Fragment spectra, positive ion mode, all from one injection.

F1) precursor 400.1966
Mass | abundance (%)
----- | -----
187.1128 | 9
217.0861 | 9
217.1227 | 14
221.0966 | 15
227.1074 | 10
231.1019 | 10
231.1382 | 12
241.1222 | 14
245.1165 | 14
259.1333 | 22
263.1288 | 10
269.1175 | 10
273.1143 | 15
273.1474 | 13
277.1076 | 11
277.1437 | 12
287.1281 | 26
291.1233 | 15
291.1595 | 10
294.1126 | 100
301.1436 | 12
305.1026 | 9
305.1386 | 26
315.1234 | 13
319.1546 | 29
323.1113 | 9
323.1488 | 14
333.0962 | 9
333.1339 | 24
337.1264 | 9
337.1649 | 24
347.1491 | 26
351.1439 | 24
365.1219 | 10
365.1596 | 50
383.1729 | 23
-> Neutral losses: H2O + NH3 to 365.1596. Assigned ions: 365.1596 C19H25O7+, 319.1546 C18H23O5+, 287.1281 C17H19O4+. Likely formula C19H26O8 ([M+NH4]+, ion C19H30NO8+). It comes off at 379 s.

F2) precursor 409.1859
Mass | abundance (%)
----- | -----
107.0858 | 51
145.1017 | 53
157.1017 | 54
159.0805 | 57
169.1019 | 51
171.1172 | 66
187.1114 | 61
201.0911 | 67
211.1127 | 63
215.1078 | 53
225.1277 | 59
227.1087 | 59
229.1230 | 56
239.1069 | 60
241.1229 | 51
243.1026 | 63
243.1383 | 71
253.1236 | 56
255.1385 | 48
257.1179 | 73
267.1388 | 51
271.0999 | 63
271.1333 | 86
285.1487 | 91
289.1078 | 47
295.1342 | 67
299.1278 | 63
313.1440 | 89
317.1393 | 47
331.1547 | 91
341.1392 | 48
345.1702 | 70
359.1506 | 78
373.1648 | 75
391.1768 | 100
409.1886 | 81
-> Neutral losses: H2O to 391.1768, 2 H2O to 373.1648, CH2O2 + H2O to 345.1702, C6H12O6 to 229.1230. Assigned ions: 331.1547 C19H23O5+, 313.1440 C19H21O4+, 285.1487 C18H21O3+, 271.1333 C17H19O3+. Likely formula C21H28O8 ([M+H]+, ion C21H29O8+). It comes off at 380 s.

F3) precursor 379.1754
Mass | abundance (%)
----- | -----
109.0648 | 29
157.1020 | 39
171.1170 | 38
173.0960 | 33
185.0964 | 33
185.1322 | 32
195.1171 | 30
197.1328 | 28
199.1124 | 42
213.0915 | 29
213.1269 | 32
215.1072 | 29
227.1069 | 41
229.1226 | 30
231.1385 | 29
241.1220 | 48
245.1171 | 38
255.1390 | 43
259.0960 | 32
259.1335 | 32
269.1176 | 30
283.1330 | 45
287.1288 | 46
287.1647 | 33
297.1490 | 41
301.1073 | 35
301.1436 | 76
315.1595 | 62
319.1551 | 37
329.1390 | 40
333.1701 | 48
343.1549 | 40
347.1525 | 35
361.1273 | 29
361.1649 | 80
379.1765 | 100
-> Neutral losses: H2O to 361.1649, CH2O2 to 333.1701, CH2O2 + H2O to 315.1595, C6H12O6 to 199.1124. Likely formula C20H26O7 ([M+H]+, ion C20H27O7+). It comes off at 382 s.

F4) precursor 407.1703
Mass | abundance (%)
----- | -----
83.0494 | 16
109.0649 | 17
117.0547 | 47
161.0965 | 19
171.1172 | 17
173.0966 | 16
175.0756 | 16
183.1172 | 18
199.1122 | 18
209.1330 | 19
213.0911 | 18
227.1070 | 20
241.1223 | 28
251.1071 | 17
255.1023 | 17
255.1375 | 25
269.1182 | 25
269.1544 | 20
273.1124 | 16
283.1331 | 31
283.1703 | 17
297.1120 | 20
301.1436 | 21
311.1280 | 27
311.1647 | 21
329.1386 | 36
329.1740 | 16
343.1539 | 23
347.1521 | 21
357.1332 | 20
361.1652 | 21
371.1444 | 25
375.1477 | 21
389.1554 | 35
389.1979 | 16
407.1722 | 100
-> Neutral losses: CH2O2 to 361.1652, CH2O2 + H2O to 343.1539, C6H12O6 to 227.1070. Main product ions: 329.1386 C19H21O5+, 283.1331 C18H19O3+, 117.0547 C5H9O3+. Likely formula C21H26O8 ([M+H]+, ion C21H27O8+). It comes off at 382 s.

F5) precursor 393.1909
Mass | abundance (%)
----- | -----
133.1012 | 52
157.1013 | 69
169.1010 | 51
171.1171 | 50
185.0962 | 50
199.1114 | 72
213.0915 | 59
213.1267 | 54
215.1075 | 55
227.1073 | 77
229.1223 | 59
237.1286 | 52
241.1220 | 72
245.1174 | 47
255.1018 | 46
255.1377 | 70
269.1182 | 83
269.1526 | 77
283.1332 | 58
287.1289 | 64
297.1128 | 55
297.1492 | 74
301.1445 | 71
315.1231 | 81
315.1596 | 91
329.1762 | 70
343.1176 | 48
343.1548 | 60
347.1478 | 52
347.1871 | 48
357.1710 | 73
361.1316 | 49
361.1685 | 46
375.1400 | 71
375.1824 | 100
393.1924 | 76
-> Neutral losses: 2 H2O to 357.1710, CH2O2 + H2O to 329.1762, C6H12O6 to 213.1267. Main product ions: 315.1596 C19H23O4+, 315.1231 C18H19O5+. Likely formula C21H28O7 ([M+H]+, ion C21H29O7+). It comes off at 383 s.

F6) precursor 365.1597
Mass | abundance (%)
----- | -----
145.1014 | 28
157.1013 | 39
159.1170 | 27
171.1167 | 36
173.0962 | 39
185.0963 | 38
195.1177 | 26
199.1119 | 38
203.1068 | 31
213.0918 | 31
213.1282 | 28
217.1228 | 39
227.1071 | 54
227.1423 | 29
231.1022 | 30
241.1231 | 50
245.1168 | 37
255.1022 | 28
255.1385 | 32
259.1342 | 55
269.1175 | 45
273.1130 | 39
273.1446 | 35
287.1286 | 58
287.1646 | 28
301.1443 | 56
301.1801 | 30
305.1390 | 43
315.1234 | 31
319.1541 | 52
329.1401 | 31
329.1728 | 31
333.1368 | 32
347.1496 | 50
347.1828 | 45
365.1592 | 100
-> Neutral losses: H2O to 347.1496, CH2O2 to 319.1541, C2H4O2 to 305.1390, CH2O2 + H2O to 301.1443. Likely formula C19H24O7 ([M+H]+, ion C19H25O7+). It comes off at 385 s.

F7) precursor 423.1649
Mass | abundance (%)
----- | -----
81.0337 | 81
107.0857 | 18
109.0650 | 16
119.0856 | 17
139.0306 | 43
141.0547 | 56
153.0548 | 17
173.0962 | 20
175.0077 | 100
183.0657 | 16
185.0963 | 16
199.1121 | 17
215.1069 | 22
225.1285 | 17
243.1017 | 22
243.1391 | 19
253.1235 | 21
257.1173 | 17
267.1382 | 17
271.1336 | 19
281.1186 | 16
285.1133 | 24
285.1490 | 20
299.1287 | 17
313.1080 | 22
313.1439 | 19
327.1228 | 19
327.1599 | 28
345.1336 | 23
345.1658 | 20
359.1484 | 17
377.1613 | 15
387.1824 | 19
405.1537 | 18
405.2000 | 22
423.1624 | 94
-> Neutral losses: H2O to 405.1537, CH2O2 + H2O to 359.1484, C6H12O6 to 243.1017. Likely formula C21H26O9 ([M+H]+, ion C21H27O9+). It comes off at 385 s.

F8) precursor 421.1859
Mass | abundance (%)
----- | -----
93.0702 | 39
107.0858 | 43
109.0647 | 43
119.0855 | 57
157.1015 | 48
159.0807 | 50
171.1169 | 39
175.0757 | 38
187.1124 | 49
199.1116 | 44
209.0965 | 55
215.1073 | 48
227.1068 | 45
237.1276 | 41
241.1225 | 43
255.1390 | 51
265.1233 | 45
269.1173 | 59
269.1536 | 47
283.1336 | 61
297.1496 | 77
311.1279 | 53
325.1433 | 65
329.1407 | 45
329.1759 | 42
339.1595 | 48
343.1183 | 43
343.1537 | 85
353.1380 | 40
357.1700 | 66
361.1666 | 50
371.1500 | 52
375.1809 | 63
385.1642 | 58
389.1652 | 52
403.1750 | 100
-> Neutral losses: H2O to 403.1750, 2 H2O to 385.1642, CH2O2 to 375.1809, CH2O2 + H2O to 357.1700. Peaks explained: 403.1750 C22H27O7+, 343.1537 C20H23O5+. Likely formula C22H28O8 ([M+H]+, ion C22H29O8+). It comes off at 387 s.

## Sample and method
Source given for the study: environmental samples
MS platform: Q Exactive
Preparation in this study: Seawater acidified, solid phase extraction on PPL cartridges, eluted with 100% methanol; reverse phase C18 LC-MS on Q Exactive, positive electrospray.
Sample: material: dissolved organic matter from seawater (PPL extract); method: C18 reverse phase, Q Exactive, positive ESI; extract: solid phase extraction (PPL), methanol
Data set: Lab ETNP 2017 and 2018
Repository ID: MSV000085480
